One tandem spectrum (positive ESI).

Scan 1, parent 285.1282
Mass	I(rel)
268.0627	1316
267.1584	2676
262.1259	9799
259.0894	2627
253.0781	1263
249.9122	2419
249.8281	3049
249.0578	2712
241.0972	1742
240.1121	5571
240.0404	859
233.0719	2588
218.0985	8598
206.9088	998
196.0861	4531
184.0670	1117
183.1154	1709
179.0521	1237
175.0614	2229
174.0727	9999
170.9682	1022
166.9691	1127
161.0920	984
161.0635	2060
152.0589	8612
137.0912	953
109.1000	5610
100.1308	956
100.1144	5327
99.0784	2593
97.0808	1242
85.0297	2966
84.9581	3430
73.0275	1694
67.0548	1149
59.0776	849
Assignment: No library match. Formula: undetermined. RT = 567 s

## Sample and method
Sample origin: Mus musculus
Instrument: 6545 Q-TOF LC/MS
Treatment: ARDS, LPS
Material: bronchoalveolar lavage fluid
Latitude and longitude as deposited: 40.00 N, 83.02 W
Health: ARDS
Extract: chloroform-methanol-water (1:3:1)
Study: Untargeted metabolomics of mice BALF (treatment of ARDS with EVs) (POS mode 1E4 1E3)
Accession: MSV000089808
